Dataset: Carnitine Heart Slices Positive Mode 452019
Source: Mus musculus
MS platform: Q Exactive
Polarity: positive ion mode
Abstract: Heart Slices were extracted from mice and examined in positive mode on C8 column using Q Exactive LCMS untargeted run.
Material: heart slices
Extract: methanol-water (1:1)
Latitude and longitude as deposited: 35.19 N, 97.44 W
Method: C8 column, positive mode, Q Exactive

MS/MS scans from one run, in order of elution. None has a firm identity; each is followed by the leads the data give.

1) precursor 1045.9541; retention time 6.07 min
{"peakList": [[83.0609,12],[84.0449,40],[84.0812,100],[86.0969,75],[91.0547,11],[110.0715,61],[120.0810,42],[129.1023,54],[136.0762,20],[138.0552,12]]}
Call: Small ions: 136.0762 C8H10NO+, 120.0810 C8H10N+, 110.0715 C5H8N3+, 91.0547 C7H7+, 86.0969 C5H12N+, 84.0812 C5H10N+, 84.0449 C4H6NO+, 83.0609 C4H7N2+.

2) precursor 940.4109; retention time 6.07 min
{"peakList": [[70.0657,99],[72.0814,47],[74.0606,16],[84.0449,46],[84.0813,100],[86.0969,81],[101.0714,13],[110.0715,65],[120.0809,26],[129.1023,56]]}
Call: Small ions: 120.0809 C8H10N+, 110.0715 C5H8N3+, 101.0714 C4H9N2O+, 86.0969 C5H12N+, 84.0813 C5H10N+, 84.0449 C4H6NO+, 74.0606 C3H8NO+, 72.0814 C4H10N+, 70.0657 C4H8N+.

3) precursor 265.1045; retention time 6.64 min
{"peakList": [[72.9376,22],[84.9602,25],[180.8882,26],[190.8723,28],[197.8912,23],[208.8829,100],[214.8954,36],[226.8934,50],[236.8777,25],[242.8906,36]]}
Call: Unknown.

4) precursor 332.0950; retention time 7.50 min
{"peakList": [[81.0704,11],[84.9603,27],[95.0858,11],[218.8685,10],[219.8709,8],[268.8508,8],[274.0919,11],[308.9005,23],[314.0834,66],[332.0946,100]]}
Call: Composition C11H19NNaO9+; not identified further.
